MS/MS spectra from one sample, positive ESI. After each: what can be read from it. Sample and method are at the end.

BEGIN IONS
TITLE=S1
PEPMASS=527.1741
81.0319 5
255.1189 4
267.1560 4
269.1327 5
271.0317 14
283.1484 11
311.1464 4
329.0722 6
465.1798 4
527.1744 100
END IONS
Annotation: Tentative formulas, best first: C26H28FN4O5S+ 0.22. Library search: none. It comes off at 2.2 min.

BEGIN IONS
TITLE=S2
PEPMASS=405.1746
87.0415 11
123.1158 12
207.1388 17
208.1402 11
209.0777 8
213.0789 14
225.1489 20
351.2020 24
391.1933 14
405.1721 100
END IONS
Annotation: By mass alone: 123.1158 C9H15+. No formula scored well. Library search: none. It comes off at 2.1 min.

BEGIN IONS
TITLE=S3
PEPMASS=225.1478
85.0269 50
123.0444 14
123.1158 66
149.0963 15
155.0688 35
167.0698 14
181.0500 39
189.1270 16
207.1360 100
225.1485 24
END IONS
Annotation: Composition C13H21O3+; not identified further. A better scan would help confirm this. Confidence 0.97. It comes off at 2.1 min.
Peak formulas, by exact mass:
123.1158 C9H15+ loss of C4H6O3
155.0688 C8H11O3+ loss of C5H10
167.0698 C9H11O3+ loss of C4H10
189.1270 C13H17O+ loss of 2 H2O
207.1360 C13H19O2+ loss of H2O
225.1485 precursor

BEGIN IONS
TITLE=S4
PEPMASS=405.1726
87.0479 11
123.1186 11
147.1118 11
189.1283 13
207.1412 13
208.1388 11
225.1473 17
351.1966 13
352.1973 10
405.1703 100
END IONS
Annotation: By mass alone: 147.1118 C6H15N2O2+. No formula scored well. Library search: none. It comes off at 2.1 min.

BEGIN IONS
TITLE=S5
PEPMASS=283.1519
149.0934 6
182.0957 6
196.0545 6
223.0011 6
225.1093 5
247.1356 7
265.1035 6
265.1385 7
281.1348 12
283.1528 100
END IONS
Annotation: No formula scored well. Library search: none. It comes off at 2.1 min.

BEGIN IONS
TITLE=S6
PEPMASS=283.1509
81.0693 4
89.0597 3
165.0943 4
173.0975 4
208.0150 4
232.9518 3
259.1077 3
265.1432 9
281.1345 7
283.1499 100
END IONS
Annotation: Tentative composition C13H24NaO5+. A better scan would help confirm this. It comes off at 2.2 min.

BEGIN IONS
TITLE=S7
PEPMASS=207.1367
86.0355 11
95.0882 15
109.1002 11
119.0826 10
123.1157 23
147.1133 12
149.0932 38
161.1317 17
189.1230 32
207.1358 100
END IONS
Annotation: By mass alone: 161.1317 C12H17+, 123.1157 C9H15+, 109.1002 C8H13+. No formula scored well. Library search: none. It comes off at 2.1 min.

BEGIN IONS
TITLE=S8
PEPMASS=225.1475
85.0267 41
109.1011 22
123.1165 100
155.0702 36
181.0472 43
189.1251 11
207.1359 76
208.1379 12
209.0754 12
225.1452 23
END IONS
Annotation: Composition C13H21O3+; not identified further. A better scan would help confirm this. Confidence 0.93. It comes off at 2.1 min.
Peak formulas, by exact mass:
109.1011 C8H13+ loss of C5H8O3
123.1165 C9H15+ loss of C4H6O3
155.0702 C8H11O3+ loss of C5H10
207.1359 C13H19O2+ loss of H2O
225.1452 precursor
